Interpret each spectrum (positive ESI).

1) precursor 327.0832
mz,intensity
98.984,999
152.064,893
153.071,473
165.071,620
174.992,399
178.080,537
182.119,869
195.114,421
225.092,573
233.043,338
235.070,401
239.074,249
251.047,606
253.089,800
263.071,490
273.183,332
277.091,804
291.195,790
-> Ion formula probably C16H16NaO6+. Elutes at 964 s.

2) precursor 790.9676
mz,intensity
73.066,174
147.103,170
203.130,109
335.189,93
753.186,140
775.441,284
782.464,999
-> Fragments with one fitting formula: 147.103 C7H15O3+, 73.066 C4H9O+. Elutes at 964 s.

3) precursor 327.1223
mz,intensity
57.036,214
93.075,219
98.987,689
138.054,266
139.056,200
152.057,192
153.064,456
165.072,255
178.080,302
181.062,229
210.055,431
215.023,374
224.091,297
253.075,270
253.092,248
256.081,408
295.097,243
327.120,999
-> Precursor loses CH4O to 295.097. Elutes at 964 s.

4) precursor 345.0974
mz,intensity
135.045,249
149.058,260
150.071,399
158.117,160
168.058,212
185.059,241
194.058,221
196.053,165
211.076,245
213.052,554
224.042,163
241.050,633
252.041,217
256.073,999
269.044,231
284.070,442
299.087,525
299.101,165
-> No annotation. Elutes at 965 s.

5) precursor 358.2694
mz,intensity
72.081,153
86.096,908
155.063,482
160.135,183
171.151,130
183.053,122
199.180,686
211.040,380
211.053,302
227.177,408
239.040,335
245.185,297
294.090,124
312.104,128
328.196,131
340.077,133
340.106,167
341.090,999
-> Ion C18H36N3O4+, likely [M+H]+ of C18H35N3O4; structure open. Some main peaks are unassigned, so the spectrum may be mixed. Elutes at 965 s.

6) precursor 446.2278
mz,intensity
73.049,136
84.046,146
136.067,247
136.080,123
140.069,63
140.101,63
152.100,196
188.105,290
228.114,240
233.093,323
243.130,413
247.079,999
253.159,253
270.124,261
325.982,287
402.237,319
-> Precursor loses CO2 to 402.237. Fragments with one fitting formula: 84.046 C4H6NO+. Elutes at 965 s.

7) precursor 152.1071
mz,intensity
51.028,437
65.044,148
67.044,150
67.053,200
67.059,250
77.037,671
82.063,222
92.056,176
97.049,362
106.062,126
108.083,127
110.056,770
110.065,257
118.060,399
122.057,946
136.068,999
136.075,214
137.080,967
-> Ion formula probably C9H14NO+. Some main peaks are unassigned, so the spectrum may be mixed. Elutes at 965 s.

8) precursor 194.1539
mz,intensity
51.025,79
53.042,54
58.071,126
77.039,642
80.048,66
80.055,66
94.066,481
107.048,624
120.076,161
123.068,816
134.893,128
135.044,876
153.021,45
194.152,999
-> Fragments with one fitting formula: 94.066 C6H8N+, 77.039 C6H5+. Elutes at 966 s.

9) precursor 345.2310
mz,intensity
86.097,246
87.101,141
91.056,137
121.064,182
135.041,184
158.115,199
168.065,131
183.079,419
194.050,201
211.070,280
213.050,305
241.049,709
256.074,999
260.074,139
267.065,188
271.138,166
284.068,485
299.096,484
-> Fragments with one fitting formula: 86.097 C5H12N+. Elutes at 966 s.

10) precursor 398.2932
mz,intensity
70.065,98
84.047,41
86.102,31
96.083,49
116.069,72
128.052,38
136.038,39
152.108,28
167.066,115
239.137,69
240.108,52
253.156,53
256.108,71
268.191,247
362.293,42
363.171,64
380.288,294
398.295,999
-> Fragments with one fitting formula: 152.108 C9H14NO+, 70.065 C4H8N+. Elutes at 966 s.

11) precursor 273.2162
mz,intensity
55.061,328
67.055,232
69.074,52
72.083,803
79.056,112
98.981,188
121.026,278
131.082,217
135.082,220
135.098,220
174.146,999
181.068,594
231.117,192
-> Ion formula probably C14H29N2O3+. A better scan would help confirm this. Some main peaks are unassigned, so the spectrum may be mixed. Elutes at 967 s.

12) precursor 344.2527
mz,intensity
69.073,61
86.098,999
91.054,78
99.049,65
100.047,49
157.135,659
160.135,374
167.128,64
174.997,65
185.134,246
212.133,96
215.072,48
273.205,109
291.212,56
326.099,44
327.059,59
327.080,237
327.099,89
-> Ion C20H35NNaO2+, likely [M+Na]+ of C20H35NO2; structure open. Another ion of the same compound would help confirm this. Confidence 0.85. Elutes at 967 s.
Peak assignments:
  86.098 C5H12N+
  91.054 C7H7+
  185.134 C14H17+ (loss of C6H18NNaO2)

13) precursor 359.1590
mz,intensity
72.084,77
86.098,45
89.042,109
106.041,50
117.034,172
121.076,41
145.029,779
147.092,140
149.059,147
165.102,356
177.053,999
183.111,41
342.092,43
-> Ion C19H23N2O5+, likely [M+H]+ of C19H22N2O5; structure open. Class: Cinnamic acids and derivatives. Confidence 0.82. Elutes at 967 s.
Peak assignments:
  117.034 C8H5O+
  121.076 C7H9N2+
  145.029 C9H5O2+
  147.092 C9H11N2+
  149.059 C9H9O2+
  165.102 C9H13N2O+ (loss of C10H10O4)

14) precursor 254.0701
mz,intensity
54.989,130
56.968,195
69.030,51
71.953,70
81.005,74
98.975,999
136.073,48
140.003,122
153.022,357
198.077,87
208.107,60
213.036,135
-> Tentative formulas, best first: C8H16NO6S+ (45% of fragment height). Elutes at 968 s.

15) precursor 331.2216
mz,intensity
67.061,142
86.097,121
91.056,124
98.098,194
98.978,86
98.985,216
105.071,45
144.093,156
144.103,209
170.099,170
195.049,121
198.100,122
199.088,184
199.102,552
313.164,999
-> Fragments with one fitting formula: 86.097 C5H12N+. Elutes at 968 s.

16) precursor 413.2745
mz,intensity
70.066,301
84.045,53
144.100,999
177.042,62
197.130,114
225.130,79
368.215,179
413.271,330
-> Fragments with one fitting formula: 84.045 C4H6NO+, 70.066 C4H8N+. Elutes at 969 s.

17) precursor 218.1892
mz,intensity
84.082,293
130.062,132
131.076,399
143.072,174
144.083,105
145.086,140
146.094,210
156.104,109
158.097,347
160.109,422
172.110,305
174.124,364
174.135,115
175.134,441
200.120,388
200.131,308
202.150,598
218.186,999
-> Fragments with one fitting formula: 84.082 C5H10N+. Elutes at 970 s.

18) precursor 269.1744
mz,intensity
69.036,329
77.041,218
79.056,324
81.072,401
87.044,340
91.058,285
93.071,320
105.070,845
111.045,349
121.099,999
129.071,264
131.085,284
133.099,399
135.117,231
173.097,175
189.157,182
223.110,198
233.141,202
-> Ion C15H25O4+, likely [M+H]+ of C15H24O4; structure open. Some main peaks are unassigned, so the spectrum may be mixed. Elutes at 970 s.

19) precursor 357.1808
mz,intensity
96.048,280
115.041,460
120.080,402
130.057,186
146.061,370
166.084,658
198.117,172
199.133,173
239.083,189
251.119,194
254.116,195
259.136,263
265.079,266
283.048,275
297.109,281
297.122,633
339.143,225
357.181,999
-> Unassigned. Elutes at 970 s.

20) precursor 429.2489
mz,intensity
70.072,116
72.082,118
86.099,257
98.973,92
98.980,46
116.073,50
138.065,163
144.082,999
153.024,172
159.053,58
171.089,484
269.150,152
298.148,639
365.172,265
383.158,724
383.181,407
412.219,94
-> Fragments with one fitting formula: 144.082 C10H10N+, 72.082 C4H10N+. Elutes at 970 s.

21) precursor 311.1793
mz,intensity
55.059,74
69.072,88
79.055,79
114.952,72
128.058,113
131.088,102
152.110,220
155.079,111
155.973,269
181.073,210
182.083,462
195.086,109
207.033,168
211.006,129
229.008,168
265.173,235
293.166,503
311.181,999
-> Fragments with one fitting formula: 79.055 C6H7+. Elutes at 971 s.

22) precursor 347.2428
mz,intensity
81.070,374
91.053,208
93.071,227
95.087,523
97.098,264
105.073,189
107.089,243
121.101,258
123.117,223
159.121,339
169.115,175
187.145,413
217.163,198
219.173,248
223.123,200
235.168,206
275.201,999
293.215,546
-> Ion formula probably C18H35O6+. Elutes at 971 s.

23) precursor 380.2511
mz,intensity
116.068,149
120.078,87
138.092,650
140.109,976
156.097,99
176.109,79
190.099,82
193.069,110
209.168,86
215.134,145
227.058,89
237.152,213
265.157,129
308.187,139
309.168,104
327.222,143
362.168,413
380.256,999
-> Composition C18H35N3NaO4+; not identified further. Another ion of the same compound would help confirm this. Elutes at 971 s.

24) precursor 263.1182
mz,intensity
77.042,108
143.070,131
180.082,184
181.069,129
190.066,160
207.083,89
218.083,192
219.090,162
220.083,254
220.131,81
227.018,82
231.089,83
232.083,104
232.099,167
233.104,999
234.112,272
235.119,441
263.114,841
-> Not annotated. Elutes at 972 s.

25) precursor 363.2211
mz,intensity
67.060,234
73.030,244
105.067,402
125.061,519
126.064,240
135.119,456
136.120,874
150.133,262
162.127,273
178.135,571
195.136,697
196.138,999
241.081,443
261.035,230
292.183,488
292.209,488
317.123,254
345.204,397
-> Fragments with one fitting formula: 125.061 C7H9O2+. Elutes at 972 s.

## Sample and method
Source given for the study: vinegar
Instrument: Agilent 5977B,  TripleTOF5600
Sample: material: commercial vinegar
Project: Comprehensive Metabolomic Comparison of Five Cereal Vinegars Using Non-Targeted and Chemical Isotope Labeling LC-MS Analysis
